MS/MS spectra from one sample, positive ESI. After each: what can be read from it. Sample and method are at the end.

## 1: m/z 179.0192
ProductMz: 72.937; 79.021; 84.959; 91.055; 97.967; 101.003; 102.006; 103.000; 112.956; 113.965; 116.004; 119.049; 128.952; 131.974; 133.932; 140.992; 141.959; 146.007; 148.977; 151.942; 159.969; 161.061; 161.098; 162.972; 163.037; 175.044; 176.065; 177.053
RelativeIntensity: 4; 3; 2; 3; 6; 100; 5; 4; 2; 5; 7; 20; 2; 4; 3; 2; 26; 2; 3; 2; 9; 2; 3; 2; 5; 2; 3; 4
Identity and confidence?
Ion formula C4H12NaO2S2+; adduct and structure open. A better scan would help confirm this. (p = 0.91). It comes off at 9.9 min.
Annotated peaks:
- 101.003 = C2H6NaOS+ (loss of C2H6OS)

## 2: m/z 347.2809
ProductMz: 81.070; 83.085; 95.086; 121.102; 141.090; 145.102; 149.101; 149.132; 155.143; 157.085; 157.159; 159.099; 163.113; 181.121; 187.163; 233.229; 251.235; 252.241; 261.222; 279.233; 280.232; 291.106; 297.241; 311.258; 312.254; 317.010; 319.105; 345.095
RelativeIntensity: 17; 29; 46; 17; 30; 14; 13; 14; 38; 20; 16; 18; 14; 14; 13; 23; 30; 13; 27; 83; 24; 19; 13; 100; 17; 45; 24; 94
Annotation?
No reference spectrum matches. No confident formula. Mass differences fit 2 H2O to 311.258. Small ions: 157.159 C10H21O+, 145.102 C11H13+, 121.102 C9H13+, 95.086 C7H11+, 83.085 C6H11+, 81.070 C6H9+. It comes off at 10.0 min.

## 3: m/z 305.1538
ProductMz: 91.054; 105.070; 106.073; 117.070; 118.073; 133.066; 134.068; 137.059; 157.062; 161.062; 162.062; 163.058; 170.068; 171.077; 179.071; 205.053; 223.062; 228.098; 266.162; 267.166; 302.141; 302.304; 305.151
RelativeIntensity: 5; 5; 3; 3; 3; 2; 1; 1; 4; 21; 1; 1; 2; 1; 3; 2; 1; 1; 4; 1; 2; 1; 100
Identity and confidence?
Tentative composition C19H22NaO2+. This ion alone may not settle the call. It comes off at 9.7 min.

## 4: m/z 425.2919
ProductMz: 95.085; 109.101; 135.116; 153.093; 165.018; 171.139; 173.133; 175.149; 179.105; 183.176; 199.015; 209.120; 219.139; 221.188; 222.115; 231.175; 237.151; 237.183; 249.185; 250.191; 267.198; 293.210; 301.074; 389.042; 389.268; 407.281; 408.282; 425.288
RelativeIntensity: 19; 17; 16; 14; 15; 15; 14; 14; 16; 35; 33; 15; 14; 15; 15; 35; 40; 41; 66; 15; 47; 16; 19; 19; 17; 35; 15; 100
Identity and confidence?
Tentative composition C24H41O6+. A better scan would help confirm this. It comes off at 9.8 min.

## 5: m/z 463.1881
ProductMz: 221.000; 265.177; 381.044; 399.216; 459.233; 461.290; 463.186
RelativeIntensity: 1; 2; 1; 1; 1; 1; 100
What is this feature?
Likely formula C23H33ClO6 ([M+Na]+, ion C23H33ClNaO6+). This ion alone may not settle the call. (p = 0.81). It comes off at 10.0 min.
Annotated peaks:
- 221.000 = C11H6ClO3+
- 265.177 = C14H26NaO3+
- 399.216 = C22H32NaO5+ (loss of CHClO)
- 463.186 = precursor

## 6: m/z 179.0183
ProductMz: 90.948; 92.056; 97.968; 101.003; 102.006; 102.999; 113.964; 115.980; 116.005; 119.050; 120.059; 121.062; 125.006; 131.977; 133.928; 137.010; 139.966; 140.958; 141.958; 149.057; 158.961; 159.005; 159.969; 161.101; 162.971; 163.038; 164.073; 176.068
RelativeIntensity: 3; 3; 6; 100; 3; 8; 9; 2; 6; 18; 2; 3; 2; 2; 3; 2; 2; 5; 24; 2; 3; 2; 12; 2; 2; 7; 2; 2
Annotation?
Ion formula C4H12NaO2S2+; adduct and structure open. A better scan would help confirm this. (p = 0.91). It comes off at 9.8 min.
Annotated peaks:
- 101.003 = C2H6NaOS+ (loss of C2H6OS)

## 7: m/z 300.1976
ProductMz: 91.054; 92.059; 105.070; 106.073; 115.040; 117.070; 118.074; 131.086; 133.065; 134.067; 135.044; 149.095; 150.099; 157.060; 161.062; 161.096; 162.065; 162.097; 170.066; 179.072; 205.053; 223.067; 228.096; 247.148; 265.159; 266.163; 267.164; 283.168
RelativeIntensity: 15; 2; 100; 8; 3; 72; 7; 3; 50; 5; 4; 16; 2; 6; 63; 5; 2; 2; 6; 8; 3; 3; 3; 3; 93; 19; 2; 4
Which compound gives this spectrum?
[M+NH4]+ of C19H22O2; best candidate, uncertain: 5-hydroxy-1,7-diphenylheptan-3-one, O=C(CCc1ccccc1)CC(O)CCc1ccccc1. (p = 0.68). It comes off at 9.7 min.
Annotated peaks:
- 91.054 = C7H7+
- 105.070 = C8H9+
- 117.070 = C9H9+
- 133.065 = C9H9O+
- 161.096 = C11H13O+
- 265.159 = C19H21O+ (loss of H2O + NH3)
Ranked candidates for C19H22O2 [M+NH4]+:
- 5-hydroxy-1,7-diphenylheptan-3-one, O=C(CCc1ccccc1)CC(O)CCc1ccccc1, p=0.68
- other, p=0.32

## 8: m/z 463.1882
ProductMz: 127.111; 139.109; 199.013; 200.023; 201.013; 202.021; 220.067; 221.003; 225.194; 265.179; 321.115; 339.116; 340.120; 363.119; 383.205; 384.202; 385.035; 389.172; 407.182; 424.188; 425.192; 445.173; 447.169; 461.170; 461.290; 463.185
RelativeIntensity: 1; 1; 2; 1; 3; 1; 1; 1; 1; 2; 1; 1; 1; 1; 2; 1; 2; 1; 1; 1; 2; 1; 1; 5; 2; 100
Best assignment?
Ion formula C23H33ClNaO6+; adduct and structure open. This ion alone may not settle the call. It comes off at 9.7 min.

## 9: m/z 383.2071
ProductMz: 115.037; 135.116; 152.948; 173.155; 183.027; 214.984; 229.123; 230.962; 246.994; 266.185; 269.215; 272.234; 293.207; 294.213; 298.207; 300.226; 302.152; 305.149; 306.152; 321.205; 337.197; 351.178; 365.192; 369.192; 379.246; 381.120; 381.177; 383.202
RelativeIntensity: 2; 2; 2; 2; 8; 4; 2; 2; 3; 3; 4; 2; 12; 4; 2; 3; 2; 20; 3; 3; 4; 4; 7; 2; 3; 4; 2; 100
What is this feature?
Tentative composition C18H32NaO7+. This ion alone may not settle the call. It comes off at 9.8 min.

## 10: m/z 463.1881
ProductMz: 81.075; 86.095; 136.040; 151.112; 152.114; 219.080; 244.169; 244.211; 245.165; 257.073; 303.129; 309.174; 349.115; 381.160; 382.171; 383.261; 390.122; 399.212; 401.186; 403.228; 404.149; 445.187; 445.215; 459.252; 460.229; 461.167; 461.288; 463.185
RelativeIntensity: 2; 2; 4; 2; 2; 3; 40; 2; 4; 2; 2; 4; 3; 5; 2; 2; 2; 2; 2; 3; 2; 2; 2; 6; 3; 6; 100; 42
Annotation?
Ion formula C23H33ClNaO6+; adduct and structure open. This ion alone may not settle the call. It comes off at 10.0 min.

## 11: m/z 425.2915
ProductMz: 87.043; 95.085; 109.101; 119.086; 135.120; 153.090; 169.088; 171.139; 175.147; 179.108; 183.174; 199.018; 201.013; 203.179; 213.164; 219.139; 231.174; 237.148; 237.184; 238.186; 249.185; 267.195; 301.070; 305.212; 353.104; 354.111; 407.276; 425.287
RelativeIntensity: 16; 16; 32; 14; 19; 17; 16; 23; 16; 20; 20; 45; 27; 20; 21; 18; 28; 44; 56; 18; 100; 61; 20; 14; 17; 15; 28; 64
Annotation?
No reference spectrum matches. No confident formula. Small ions: 171.139 C10H19O2+, 119.086 C9H11+, 109.101 C8H13+, 95.085 C7H11+, 87.043 C4H7O2+. It comes off at 9.8 min.

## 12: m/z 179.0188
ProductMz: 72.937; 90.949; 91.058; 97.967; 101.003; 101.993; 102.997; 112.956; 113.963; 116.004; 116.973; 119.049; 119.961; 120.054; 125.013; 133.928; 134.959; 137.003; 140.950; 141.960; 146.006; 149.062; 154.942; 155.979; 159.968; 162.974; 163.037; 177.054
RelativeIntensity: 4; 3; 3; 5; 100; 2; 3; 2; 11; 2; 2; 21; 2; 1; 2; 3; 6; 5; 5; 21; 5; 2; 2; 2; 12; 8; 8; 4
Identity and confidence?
Ion formula C4H12NaO2S2+; adduct and structure open. A better scan would help confirm this. (p = 0.91). It comes off at 9.8 min.
Annotated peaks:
- 101.003 = C2H6NaOS+ (loss of C2H6OS)

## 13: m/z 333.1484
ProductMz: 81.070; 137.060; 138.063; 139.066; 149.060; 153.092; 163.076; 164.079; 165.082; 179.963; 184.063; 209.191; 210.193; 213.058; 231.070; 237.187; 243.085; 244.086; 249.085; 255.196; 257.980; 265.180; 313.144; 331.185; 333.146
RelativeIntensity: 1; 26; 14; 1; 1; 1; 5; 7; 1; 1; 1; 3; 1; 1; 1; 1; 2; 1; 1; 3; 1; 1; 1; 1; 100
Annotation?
Tentative composition C20H22NaO3+. This ion alone may not settle the call. (p = 0.82). It comes off at 9.6 min.
Annotated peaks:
- 137.060 = C8H9O2+
- 149.060 = C9H9O2+
- 163.076 = C10H11O2+
- 333.146 = precursor

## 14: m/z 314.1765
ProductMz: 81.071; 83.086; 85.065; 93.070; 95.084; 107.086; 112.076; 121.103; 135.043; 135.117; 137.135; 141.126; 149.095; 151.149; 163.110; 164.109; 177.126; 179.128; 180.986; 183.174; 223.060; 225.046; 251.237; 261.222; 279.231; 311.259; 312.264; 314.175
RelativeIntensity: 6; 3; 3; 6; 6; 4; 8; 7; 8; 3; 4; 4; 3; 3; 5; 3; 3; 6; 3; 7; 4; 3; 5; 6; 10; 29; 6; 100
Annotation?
Ion formula C19H24NO3+; adduct and structure open. A better scan would help confirm this. It comes off at 9.9 min.

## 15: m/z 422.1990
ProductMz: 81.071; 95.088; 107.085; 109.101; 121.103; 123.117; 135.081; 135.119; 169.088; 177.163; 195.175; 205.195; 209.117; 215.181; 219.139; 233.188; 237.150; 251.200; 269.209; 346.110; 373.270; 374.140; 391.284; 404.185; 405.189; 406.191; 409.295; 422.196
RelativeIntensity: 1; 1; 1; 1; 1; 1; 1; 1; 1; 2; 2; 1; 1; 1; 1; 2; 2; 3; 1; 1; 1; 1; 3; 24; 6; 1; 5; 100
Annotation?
Tentative composition C26H24N5O+. A better scan would help confirm this. It comes off at 9.6 min.

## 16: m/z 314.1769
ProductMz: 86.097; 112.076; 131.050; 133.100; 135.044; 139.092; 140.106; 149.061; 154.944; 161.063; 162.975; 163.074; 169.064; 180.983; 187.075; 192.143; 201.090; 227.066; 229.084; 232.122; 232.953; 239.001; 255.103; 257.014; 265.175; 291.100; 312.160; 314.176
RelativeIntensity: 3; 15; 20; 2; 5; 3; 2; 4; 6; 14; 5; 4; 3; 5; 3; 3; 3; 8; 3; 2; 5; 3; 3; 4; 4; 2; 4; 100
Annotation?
Ion formula C19H24NO3+; adduct and structure open. It comes off at 9.8 min.

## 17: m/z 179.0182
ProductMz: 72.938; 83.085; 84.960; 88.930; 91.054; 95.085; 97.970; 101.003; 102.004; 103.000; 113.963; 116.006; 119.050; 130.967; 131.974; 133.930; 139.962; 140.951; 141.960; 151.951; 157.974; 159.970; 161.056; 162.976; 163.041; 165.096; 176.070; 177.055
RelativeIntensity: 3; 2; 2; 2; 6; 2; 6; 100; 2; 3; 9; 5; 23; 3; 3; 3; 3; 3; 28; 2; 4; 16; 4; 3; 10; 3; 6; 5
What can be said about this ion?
Ion formula C4H12NaO2S2+; adduct and structure open. A better scan would help confirm this. (p = 0.91). It comes off at 10.0 min.
Annotated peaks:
- 101.003 = C2H6NaOS+ (loss of C2H6OS)

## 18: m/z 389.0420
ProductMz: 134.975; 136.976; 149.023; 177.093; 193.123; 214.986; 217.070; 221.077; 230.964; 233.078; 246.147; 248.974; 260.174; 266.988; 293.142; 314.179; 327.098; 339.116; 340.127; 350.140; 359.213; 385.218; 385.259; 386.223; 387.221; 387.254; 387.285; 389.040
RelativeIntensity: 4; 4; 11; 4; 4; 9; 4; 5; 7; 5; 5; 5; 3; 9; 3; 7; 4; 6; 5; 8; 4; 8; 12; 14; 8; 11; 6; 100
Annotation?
Tentative composition C17H15ClNaO7+. This ion alone may not settle the call. It comes off at 9.9 min.

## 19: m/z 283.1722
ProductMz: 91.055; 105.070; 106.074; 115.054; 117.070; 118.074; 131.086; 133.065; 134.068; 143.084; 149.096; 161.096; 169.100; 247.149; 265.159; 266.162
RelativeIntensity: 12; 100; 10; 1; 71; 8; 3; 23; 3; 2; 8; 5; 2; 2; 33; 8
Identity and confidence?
Likely formula C19H22O2 ([M+H]+, ion C19H23O2+). (p = 0.76). It comes off at 9.7 min.
Annotated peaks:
- 91.055 = C7H7+
- 105.070 = C8H9+
- 117.070 = C9H9+
- 133.065 = C9H9O+
- 149.096 = C10H13O+
- 161.096 = C11H13O+
- 265.159 = C19H21O+ (loss of H2O)
Ranked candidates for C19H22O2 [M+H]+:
- 5-hydroxy-1,7-diphenylheptan-3-one, O=C(CCc1ccccc1)CC(O)CCc1ccccc1, p=0.17
- other, p=0.83

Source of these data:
MS platform: Maxis II HD Bruker q-TOF
Preparation in this study: Natural product library plate 15 injected at 5 or 10 uL; Bruker Maxis II HD q-TOF, data-dependent MS/MS with varied filtering windows.
Sample: method: filtering window 9 Da; material: NIH natural products library plate 15
Title: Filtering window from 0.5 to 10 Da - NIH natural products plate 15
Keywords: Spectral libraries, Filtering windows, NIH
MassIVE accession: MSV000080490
